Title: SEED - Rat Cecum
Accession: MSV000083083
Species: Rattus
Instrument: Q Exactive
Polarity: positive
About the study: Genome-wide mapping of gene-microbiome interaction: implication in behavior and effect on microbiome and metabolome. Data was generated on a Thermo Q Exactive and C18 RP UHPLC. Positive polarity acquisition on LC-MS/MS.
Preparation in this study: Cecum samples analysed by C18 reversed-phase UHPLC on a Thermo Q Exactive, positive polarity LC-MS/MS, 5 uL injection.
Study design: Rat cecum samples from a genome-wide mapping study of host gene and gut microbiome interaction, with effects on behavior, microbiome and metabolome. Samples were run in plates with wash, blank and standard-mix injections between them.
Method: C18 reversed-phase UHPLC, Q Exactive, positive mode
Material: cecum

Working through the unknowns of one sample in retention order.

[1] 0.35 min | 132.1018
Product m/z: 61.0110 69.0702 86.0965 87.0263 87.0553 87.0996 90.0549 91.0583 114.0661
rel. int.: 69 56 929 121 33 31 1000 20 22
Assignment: [M+H]+ of C6H13NO2; a weak lead is Leucine, CC(C)CC(N)C(=O)O or something close to it. Class: Carboxylic acids and derivatives.
Annotated peaks: 69.0702: C5H9+; 86.0965: C5H12N+; 90.0549: C3H8NO2+
Chance of each structure for C6H13NO2 [M+H]+: Leucine, CC(C)CC(N)C(=O)O: 0.54; Isoleucine, CCC(C)C(N)C(=O)O: 0.06; other: 0.40

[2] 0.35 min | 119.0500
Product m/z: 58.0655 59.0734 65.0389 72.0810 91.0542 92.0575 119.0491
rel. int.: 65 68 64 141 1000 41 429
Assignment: Losses from the precursor: CO to 91.0542. Low-mass fragments fit 91.0542 C7H7+, 72.0810 C4H10N+, 65.0389 C5H5+, 58.0655 C3H8N+. Often a marker: 91.0542 (benzyl or tropylium); isomers are possible. Formula: undetermined. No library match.

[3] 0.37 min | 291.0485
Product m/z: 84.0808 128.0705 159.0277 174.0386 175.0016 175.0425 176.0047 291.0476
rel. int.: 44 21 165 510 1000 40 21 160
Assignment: Ranked ion formulas (unconfirmed): C8H12N4O6P+ (88% of fragment height). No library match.

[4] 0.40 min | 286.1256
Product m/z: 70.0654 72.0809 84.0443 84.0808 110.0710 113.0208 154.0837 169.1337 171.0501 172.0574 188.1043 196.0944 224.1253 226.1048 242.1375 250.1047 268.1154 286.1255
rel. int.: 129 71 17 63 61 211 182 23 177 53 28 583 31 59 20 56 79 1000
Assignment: Ion C11H21NNaO6+, likely [M+Na]+ of C11H21NO6; structure open. Class: Carboxylic acids and derivatives.
Annotated peaks: 70.0654: C4H8N+; 72.0809: C4H10N+; 84.0808: C5H10N+; 113.0208: C3H6NaO3+; 154.0837: C6H13NNaO2+; 172.0574: C5H11NNaO4+; 196.0944: C8H15NNaO3+; 224.1253: C10H19NNaO3+; 226.1048: C9H17NNaO4+; 268.1154: C11H19NNaO5+; 286.1255: precursor

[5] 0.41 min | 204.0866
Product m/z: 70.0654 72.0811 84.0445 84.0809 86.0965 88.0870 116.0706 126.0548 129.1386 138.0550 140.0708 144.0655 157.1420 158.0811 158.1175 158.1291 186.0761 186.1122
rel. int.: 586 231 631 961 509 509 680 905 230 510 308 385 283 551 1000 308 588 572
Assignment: Composition C8H14NO5+; not identified further.
Annotated peaks: 70.0654: C4H8N+; 72.0811: C4H10N+; 84.0445: C4H6NO+; 84.0809: C5H10N+; 86.0965: C5H12N+; 116.0706: C5H10NO2+; 126.0548: C6H8NO2+; 138.0550: C7H8NO2+; 140.0708: C7H10NO2+; 144.0655: C6H10NO3+; 158.0811: C7H12NO3+; 186.0761: C8H12NO4+

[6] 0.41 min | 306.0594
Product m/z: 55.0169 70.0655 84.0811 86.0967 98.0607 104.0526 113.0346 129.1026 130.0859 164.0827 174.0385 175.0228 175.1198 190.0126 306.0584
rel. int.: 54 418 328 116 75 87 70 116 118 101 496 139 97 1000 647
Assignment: Best ion formula, uncertain: C10H13KN5O4+. This ion alone may not settle the call.
Annotated peaks: 70.0655: C4H8N+; 84.0811: C5H10N+; 98.0607: C5H8NO+; 113.0346: C4H5N2O2+; 130.0859: C6H12NO2+; 164.0827: C8H10N3O+; 306.0584: precursor

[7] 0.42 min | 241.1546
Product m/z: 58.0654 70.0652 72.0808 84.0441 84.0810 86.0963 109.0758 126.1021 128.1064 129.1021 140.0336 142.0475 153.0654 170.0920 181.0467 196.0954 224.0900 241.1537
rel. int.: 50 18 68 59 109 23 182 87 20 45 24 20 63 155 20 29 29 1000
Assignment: Best ion formula, uncertain: C12H21N2O3+. This scan alone may not settle the call.
Annotated peaks: 58.0654: C3H8N+; 70.0652: C4H8N+; 72.0808: C4H10N+; 84.0441: C4H6NO+; 84.0810: C5H10N+; 86.0963: C5H12N+; 109.0758: C6H9N2+; 129.1021: C6H13N2O+; 140.0336: C6H6NO3+; 153.0654: C7H9N2O2+; 241.1537: precursor

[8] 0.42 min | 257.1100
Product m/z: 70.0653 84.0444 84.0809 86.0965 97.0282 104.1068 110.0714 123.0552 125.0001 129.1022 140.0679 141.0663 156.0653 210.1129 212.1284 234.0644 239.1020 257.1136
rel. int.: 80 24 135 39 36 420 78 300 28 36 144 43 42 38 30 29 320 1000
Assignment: Low-mass fragments fit 129.1022 C6H13N2O+, 104.1068 C5H14NO+, 86.0965 C5H12N+, 84.0809 C5H10N+, 84.0444 C4H6NO+, 70.0653 C4H8N+. Often a marker: 104.1068 (choline), 84.0809 (lysine or pipecolate immonium), 70.0653 (proline immonium); isomers are possible. Formula: undetermined. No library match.
